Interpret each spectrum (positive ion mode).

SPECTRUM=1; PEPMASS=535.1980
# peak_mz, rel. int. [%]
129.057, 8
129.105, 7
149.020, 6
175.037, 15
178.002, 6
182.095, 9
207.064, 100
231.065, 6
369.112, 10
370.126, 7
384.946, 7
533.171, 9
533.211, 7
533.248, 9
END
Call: Tentative composition C23H35O14+. A better scan would help confirm this. (p = 0.87). RT = 1.9 min.
Assigned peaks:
- m/z 175.037 C10H7O3+
- m/z 207.064 C11H11O4+
- m/z 231.065 C13H11O4+

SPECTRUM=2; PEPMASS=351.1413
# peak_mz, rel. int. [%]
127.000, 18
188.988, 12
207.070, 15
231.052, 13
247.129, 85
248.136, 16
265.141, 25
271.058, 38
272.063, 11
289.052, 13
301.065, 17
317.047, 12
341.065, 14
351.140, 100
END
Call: Tentative composition C16H24NaO7+. RT = 2.6 min

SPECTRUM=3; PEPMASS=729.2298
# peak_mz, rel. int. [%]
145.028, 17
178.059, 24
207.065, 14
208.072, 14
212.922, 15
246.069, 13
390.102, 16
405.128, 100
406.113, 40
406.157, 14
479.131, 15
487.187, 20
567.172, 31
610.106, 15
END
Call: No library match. Candidate ion formulas, none certain: C26H41N4O20+, score 0.11. Mass differences fit C6H10O5 to 567.172, C12H20O10 to 405.128. RT = 3.1 min

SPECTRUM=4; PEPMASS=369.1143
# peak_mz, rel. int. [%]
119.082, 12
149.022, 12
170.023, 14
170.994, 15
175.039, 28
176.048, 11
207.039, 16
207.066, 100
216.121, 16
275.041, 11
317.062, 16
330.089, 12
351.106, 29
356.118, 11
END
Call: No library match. Candidate ion formulas, none certain: C13H25N2O6S2+, score 0.13. RT = 3.2 min

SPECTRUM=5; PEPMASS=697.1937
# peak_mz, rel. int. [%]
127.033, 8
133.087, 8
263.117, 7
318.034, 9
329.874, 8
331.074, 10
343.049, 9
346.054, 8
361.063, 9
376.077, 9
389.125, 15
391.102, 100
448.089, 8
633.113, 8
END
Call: Tentative composition C31H37O18+. A better scan would help confirm this. (p = 0.79). RT = 3.7 min.
Assigned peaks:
- m/z 133.087 C6H13O3+
- m/z 343.049 C10H15O13+
- m/z 391.102 C19H19O9+

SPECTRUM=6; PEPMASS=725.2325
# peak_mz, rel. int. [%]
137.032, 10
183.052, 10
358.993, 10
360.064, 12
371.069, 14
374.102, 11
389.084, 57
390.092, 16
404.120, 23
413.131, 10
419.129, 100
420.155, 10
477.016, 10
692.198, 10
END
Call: Likely formula C33H40O18 ([M+H]+, ion C33H41O18+). A better scan would help confirm this. (p = 0.71). RT = 4.1 min.
Assigned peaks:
- m/z 358.993 C5H11O18+
- m/z 389.084 C19H17O9+
- m/z 413.131 C15H25O13+
- m/z 419.129 C21H23O9+
- m/z 477.016 C16H13O17+
Candidates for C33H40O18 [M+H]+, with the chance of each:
- Natsudaidain 3-(4-O-3-hydroxy-3-methylglutaroylglucoside), COc1ccc(-c2oc3c(OC)c(OC)c(OC)c(OC)c3c(=O)c2OC2OC(CO)C(OC(=O)CC(C)(O)CC(=O)O)C(O)C2O)cc1OC 0.22
- COc1ccc(-c2oc3c(OC)c(OC)c(OC)c(OC)c3c(=O)c2OC2OC(COC(=O)CC(C)(O)CC(=O)O)C(O)C(O)C2O)cc1OC 0.07
- other 0.71

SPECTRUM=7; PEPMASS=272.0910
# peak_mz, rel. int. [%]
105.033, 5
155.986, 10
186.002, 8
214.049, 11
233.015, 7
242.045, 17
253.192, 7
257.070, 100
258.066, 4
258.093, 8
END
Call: Tentative composition C15H14NO4+. This spectrum alone may not be enough to confirm it. RT = 4.4 min

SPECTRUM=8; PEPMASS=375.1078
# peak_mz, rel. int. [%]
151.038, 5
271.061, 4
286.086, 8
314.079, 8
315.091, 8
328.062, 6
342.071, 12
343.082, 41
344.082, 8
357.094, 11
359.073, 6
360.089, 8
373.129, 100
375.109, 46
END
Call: Composition C19H19O8+; not identified further. A better scan would help confirm this. RT = 4.4 min

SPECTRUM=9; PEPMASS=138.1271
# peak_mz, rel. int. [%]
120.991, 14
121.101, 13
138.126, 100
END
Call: Tentative composition C9H16N+. May be an in-source fragment. RT = 4.4 min

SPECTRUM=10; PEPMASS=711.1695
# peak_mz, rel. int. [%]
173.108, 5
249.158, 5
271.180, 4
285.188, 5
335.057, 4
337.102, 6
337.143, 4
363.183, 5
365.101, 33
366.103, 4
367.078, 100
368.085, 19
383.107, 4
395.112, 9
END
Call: [2M+Na]+ of C18H16O7; best candidate, uncertain: Eupatorin, COc1ccc(-c2cc(=O)c3c(O)c(OC)c(OC)cc3o2)cc1O. Likely class: Flavonoids. Another ion of the same compound would help confirm this. (p = 0.56). RT = 4.9 min

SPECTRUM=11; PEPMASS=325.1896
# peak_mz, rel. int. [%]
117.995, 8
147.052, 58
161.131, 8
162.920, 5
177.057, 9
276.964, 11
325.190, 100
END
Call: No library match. Candidate ion formulas, none certain: C12H29N4O4S+, score 0.20. RT = 5.4 min

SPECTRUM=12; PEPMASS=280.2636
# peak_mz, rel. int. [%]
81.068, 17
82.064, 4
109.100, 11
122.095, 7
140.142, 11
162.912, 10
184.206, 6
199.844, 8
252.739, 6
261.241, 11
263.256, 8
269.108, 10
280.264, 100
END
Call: Tentative composition C18H34NO+. RT = 6.3 min

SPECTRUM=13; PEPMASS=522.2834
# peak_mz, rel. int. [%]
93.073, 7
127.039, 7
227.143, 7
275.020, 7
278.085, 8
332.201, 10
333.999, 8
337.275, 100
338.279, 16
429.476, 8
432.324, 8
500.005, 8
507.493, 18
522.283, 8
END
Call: Tentative composition C24H45NO9P+. Likely class: Glycerophospholipids. (p = 0.58). RT = 6.6 min.
Assigned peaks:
- m/z 127.039 C6H7O3+
- m/z 227.143 C16H19O+
- m/z 337.275 C21H37O3+
- m/z 522.283 precursor

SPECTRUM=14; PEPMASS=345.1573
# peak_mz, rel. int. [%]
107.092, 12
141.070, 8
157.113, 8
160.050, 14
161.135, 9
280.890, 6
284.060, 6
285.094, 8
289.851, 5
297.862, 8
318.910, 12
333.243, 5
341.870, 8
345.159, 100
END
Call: Tentative composition C20H22N2NaO2+. Another ion of the same compound would help confirm this. RT = 6.7 min

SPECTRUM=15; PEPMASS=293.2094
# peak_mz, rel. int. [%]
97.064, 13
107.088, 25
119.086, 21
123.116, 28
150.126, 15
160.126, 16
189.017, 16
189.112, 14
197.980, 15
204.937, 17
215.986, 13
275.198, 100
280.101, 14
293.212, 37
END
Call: Tentative composition C18H29O3+. Some main peaks are unassigned, so the spectrum may be mixed. RT = 7.1 min

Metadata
Study organism: Citrus sinensis
MS platform: maXis 4G
Run details: material: leaf; extract: ethanol
Project: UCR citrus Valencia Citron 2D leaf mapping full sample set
